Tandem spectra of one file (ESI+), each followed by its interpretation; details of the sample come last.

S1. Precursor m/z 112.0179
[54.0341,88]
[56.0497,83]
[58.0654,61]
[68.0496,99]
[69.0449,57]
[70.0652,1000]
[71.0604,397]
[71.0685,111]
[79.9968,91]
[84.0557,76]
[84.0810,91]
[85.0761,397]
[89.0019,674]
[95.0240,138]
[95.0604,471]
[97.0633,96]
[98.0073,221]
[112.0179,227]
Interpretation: No formula scored well. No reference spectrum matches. Eluted at 337 s.

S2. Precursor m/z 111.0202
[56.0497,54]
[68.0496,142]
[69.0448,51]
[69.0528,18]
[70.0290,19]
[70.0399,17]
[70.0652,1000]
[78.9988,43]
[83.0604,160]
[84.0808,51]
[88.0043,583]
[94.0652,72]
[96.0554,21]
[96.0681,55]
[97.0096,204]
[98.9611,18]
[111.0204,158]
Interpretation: No formula scored well. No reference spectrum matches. Eluted at 238 s.

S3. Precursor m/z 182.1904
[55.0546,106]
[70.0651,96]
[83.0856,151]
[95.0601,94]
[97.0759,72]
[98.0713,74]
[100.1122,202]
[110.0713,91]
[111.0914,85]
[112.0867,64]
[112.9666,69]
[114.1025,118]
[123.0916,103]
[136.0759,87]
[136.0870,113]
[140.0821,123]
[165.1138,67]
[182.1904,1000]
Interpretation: The ion is C12H24N+. Eluted at 278 s.

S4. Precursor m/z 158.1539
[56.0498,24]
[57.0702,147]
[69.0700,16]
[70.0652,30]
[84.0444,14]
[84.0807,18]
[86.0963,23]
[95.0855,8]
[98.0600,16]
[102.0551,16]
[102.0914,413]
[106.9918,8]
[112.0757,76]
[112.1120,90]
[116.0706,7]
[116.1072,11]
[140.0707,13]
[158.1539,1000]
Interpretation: Ion C9H20NO+, likely [M+H]+ of C9H19NO; structure open. Estimated probability 0.89. Eluted at 166 s.
Peaks: 158.1539 C9H20NO+ (precursor) | 112.1120 C7H14N+ (C2H6O lost) | 102.0914 C5H12NO+ (C4H8 lost) | 86.0963 C5H12N+ (C4H8O lost) | 84.0807 C5H10N+ (C4H10O lost) | 70.0652 C4H8N+ (C5H12O lost) | 57.0702 C4H9+ | 56.0498 C3H6N+

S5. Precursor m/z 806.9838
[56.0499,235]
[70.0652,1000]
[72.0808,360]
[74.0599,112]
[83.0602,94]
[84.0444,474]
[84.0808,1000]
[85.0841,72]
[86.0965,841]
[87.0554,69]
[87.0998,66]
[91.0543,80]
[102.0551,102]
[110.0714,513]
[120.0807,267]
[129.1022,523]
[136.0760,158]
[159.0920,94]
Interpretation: Low-mass fragments fit 159.0920 C10H11N2+, 136.0760 C8H10NO+, 129.1022 C6H13N2O+, 120.0807 C8H10N+, 110.0714 C5H8N3+, 102.0551 C4H8NO2+, 91.0543 C7H7+, 87.0554 C3H7N2O+, 86.0965 C5H12N+, 84.0808 C5H10N+, 84.0444 C4H6NO+, 83.0602 C4H7N2+, 74.0599 C3H8NO+, 72.0808 C4H10N+, 70.0652 C4H8N+, 56.0499 C3H6N+. Possible markers: 136.0760 (tyrosine immonium), 120.0807 (phenylalanine immonium), 110.0714 (histidine immonium). No formula scored well. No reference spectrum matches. Eluted at 366 s.

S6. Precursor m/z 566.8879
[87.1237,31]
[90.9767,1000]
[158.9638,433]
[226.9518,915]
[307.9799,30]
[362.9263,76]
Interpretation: Likely inorganic or metal-containing ion. Estimated probability 0.80. Eluted at 338 s.

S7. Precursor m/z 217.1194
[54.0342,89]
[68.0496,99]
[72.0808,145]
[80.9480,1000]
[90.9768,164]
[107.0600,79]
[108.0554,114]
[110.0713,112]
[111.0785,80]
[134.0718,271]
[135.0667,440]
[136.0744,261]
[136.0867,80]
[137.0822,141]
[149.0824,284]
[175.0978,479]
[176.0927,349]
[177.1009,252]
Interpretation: Low-mass fragments fit 149.0824 C7H9N4+, 137.0822 C6H9N4+, 136.0867 C7H10N3+, 135.0667 C6H7N4+, 134.0718 C7H8N3+, 110.0713 C5H8N3+, 108.0554 C5H6N3+, 72.0808 C4H10N+, 68.0496 C4H6N+, 54.0342 C3H4N+. No formula scored well. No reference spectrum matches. Eluted at 254 s.

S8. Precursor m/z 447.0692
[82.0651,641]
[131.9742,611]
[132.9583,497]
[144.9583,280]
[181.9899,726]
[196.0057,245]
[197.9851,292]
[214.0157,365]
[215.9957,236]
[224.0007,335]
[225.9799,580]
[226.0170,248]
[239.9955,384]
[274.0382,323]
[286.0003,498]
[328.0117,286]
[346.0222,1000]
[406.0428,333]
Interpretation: Low-mass fragments fit 82.0651 C5H8N+. No formula scored well. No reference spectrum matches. Eluted at 136 s.

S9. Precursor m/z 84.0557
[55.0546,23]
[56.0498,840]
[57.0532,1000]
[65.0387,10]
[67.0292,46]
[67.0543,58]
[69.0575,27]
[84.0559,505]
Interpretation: Low-mass fragments fit 67.0543 C5H7+, 56.0498 C3H6N+. No formula scored well. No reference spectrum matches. Eluted at 329 s.

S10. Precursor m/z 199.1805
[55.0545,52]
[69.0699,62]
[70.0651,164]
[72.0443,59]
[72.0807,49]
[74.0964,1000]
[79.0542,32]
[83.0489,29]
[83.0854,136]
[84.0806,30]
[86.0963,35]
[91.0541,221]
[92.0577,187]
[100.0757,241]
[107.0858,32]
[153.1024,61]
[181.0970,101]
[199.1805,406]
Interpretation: Ion C11H23N2O+, likely [M+H]+ of C11H22N2O; structure open. Likely class: Organic carbonic acids and derivatives. A better scan would help confirm this. Estimated probability 0.91. Eluted at 221 s.
Possible structures for C11H22N2O [M+H]+ (probability): 3-cyclohexyl-1,1-diethylurea, CCN(CC)C(=O)NC1CCCCC1 (0.35) | 3-(cyclopentylmethyl)-1,1-diethylurea, CCN(CC)C(=O)NCC1CCCC1 (0.03) | none of these (0.62)
Peaks: 199.1805 C11H23N2O+ (precursor) | 100.0757 C5H10NO+ (C6H13N lost) | 91.0541 C7H7+ | 83.0854 C6H11+ | 74.0964 C4H12N+ | 72.0807 C4H10N+ | 72.0443 C3H6NO+ | 70.0651 C4H8N+ | 69.0699 C5H9+ | 55.0545 C4H7+

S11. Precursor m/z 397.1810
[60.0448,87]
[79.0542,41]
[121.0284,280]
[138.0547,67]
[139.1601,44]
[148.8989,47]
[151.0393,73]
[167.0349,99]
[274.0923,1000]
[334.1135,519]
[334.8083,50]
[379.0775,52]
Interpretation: Low-mass fragments fit 138.0547 C7H8NO2+, 60.0448 C2H6NO+. No formula scored well. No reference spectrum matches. Eluted at 136 s.

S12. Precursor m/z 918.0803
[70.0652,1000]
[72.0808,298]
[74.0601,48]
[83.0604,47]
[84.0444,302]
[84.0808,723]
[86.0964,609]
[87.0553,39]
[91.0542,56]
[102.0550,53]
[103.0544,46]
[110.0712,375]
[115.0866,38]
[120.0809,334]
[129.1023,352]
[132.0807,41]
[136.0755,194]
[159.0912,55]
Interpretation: Low-mass fragments fit 136.0755 C8H10NO+, 129.1023 C6H13N2O+, 120.0809 C8H10N+, 110.0712 C5H8N3+, 102.0550 C4H8NO2+, 91.0542 C7H7+, 86.0964 C5H12N+, 84.0808 C5H10N+, 84.0444 C4H6NO+, 72.0808 C4H10N+, 70.0652 C4H8N+. Possible markers: 136.0755 (tyrosine immonium), 120.0809 (phenylalanine immonium), 110.0712 (histidine immonium). No formula scored well. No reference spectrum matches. Eluted at 361 s.

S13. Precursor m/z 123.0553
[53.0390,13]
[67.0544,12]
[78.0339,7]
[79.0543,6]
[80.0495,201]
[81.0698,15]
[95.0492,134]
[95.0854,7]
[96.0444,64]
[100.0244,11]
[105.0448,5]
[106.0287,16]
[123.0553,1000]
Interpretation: Tentatively Nicotinamide, NC(=O)c1cccnc1 or a related isomer (C6H6N2O, [M+H]+). Likely class: Pyridines and derivatives. Estimated probability 0.68. Eluted at 145 s.
Possible structures for C6H6N2O [M+H]+ (probability): Nicotinamide, NC(=O)c1cccnc1 (0.42) | none of these (0.58)
Peaks: 123.0553 C6H7N2O+ (precursor) | 106.0287 C6H4NO+ (NH3 lost) | 96.0444 C5H6NO+ (HCN lost) | 80.0495 C5H6N+ (HNCO lost) | 67.0544 C5H7+ (CN2O lost) | 53.0390 C4H5+ (C2H2N2O lost)

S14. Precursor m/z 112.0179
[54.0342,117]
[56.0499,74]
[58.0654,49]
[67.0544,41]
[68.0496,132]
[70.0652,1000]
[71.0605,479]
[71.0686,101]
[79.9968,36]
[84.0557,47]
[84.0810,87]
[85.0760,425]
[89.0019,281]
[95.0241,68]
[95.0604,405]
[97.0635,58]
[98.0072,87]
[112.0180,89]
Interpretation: No formula scored well. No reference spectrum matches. Eluted at 243 s.

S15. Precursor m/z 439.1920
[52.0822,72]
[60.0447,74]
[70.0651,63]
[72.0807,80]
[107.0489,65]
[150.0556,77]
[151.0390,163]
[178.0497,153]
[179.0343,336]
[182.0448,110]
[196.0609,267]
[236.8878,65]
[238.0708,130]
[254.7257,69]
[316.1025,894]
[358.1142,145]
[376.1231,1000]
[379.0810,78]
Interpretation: Ion C17H31N2O11+, likely [M+NH4]+ of C17H27NO11; structure open. Estimated probability 0.86. Eluted at 138 s.
Peaks: 376.1231 C15H22NO10+ (C2H9NO lost) | 358.1142 C15H20NO9+ (C2H11NO2 lost) | 238.0708 C11H12NO5+ | 196.0609 C9H10NO4+ | 182.0448 C8H8NO4+ | 179.0343 C9H7O4+ | 178.0497 C9H8NO3+ | 151.0390 C8H7O3+ | 150.0556 C8H8NO2+ | 107.0489 C7H7O+ | 72.0807 C4H10N+ | 70.0651 C4H8N+ | 60.0447 C2H6NO+

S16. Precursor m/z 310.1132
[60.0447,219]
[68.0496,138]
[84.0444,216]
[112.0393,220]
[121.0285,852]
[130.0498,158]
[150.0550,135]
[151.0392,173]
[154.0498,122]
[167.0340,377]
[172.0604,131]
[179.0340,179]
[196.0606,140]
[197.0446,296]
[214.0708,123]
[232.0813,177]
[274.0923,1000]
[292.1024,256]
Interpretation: Tentatively N-acetylneuraminate, CC(=O)NC1C(O)CC(O)(C(=O)O)OC1C(O)C(O)CO (C11H19NO9, [M+H]+). Likely class: Organooxygen compounds. Estimated probability 0.50. Eluted at 164 s.
Possible structures for C11H19NO9 [M+H]+ (probability): N-acetylneuraminate, CC(=O)NC1C(O)CC(O)(C(=O)O)OC1C(O)C(O)CO (0.50) | Aceneuramic acid, CC(=O)NC(C(O)CC(=O)C(=O)O)C(O)C(O)C(O)CO (0.06) | none of these (0.44)
Peaks: 292.1024 C11H18NO8+ (H2O lost) | 274.0923 C11H16NO7+ (2 H2O lost) | 232.0813 C9H14NO6+ (C2H6O3 lost) | 214.0708 C9H12NO5+ (C2H8O4 lost) | 197.0446 C9H9O5+ | 196.0606 C9H10NO4+ | 179.0340 C9H7O4+ | 172.0604 C7H10NO4+ | 167.0340 C8H7O4+ | 154.0498 C7H8NO3+ | 151.0392 C8H7O3+ | 150.0550 C8H8NO2+ | 130.0498 C5H8NO3+ | 121.0285 C7H5O2+ | 112.0393 C5H6NO2+ | 84.0444 C4H6NO+ | 68.0496 C4H6N+ | 60.0447 C2H6NO+

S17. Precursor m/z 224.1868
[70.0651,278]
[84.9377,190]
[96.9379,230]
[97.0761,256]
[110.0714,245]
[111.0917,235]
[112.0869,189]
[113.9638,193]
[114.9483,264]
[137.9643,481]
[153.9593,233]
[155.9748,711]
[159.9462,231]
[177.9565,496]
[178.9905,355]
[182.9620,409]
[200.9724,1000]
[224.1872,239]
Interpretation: Low-mass fragments fit 112.0869 C5H10N3+, 111.0917 C6H11N2+, 110.0714 C5H8N3+, 97.0761 C5H9N2+. Possible markers: 110.0714 (histidine immonium). No formula scored well. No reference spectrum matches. Eluted at 324 s.

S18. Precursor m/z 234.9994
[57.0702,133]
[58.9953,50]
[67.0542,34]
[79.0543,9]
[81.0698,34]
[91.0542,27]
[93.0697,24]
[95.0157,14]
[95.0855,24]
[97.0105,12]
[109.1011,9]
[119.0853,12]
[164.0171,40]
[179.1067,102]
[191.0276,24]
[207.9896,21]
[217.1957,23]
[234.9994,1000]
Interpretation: Ion C10H7N2OS2+, likely [M+H]+ of C10H6N2OS2; structure open. Eluted at 182 s.

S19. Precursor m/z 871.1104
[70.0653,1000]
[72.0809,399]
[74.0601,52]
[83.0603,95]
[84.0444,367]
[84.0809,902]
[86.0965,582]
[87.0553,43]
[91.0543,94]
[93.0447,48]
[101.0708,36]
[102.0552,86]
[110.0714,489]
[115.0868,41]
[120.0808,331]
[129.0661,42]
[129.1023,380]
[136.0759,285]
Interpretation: Low-mass fragments fit 136.0759 C8H10NO+, 129.1023 C6H13N2O+, 120.0808 C8H10N+, 110.0714 C5H8N3+, 102.0552 C4H8NO2+, 91.0543 C7H7+, 86.0965 C5H12N+, 84.0809 C5H10N+, 84.0444 C4H6NO+, 83.0603 C4H7N2+, 74.0601 C3H8NO+, 72.0809 C4H10N+, 70.0653 C4H8N+. Possible markers: 136.0759 (tyrosine immonium), 120.0808 (phenylalanine immonium), 110.0714 (histidine immonium). No formula scored well. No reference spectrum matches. Eluted at 369 s.

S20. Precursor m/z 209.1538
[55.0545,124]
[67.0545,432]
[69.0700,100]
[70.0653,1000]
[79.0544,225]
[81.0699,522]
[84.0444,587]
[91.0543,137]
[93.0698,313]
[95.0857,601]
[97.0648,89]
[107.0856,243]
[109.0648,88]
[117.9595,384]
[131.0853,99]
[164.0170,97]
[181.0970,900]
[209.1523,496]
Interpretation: Low-mass fragments fit 109.0648 C7H9O+, 107.0856 C8H11+, 97.0648 C6H9O+, 95.0857 C7H11+, 93.0698 C7H9+, 91.0543 C7H7+, 81.0699 C6H9+, 79.0544 C6H7+, 69.0700 C5H9+, 67.0545 C5H7+, 55.0545 C4H7+. No formula scored well. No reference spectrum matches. Eluted at 198 s.

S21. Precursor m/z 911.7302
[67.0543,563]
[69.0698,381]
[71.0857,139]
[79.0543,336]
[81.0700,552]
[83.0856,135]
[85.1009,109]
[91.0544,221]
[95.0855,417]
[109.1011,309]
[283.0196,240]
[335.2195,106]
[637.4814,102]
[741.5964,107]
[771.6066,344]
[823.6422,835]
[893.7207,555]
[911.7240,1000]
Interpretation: Losses from the precursor: H2O to 893.7207. Low-mass fragments fit 109.1011 C8H13+, 95.0855 C7H11+, 91.0544 C7H7+, 85.1009 C6H13+, 83.0856 C6H11+, 81.0700 C6H9+, 79.0543 C6H7+, 71.0857 C5H11+, 69.0698 C5H9+, 67.0543 C5H7+. Possible markers: 91.0544 (benzyl or tropylium). No formula scored well. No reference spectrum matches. Eluted at 260 s.

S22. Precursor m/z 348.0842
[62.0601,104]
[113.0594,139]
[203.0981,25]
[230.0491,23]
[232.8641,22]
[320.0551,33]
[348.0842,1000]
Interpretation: Low-mass fragments fit 113.0594 C6H9O2+, 62.0601 C2H8NO+. No formula scored well. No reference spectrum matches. Eluted at 161 s.

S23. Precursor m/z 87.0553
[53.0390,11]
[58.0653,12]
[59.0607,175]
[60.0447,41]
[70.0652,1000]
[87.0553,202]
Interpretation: Ion formula probably C3H7N2O+. The call may need more than this one scan. Eluted at 226 s.

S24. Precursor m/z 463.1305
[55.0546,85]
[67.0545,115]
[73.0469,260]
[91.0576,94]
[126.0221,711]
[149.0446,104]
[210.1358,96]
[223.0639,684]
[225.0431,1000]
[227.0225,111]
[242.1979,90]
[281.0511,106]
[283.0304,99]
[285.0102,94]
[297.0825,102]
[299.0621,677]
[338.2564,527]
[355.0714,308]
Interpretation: Low-mass fragments fit 149.0446 C5H9O5+, 67.0545 C5H7+, 55.0546 C4H7+. No formula scored well. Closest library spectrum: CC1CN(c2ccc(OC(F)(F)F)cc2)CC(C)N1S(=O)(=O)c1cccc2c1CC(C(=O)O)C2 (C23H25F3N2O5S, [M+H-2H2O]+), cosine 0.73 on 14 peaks; too weak to name it. Eluted at 195 s.

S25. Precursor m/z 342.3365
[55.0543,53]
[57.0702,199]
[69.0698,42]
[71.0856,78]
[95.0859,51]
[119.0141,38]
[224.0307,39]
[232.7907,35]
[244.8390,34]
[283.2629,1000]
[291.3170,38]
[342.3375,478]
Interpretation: Likely hexadecanoylcholine, CCCCCCCCCCCCCCCC(=O)OCC[N+](C)(C)C or a close isomer (C21H44NO2, [M]+). Likely class: Organonitrogen compounds. Estimated probability 0.70. Eluted at 216 s.
Possible structures for C21H44NO2 [M]+ (probability): hexadecanoylcholine, CCCCCCCCCCCCCCCC(=O)OCC[N+](C)(C)C (0.70) | none of these (0.30)
Peaks: 342.3375 C21H44NO2+ (precursor) | 283.2629 C18H35O2+ (C3H9N lost) | 95.0859 C7H11+ | 71.0856 C5H11+ | 69.0698 C5H9+ | 57.0702 C4H9+ | 55.0543 C4H7+

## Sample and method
MS platform: Q Exactive
Method: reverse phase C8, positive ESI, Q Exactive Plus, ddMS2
Run type: blank
Title: Mice GIMap Large-Intestine Positive
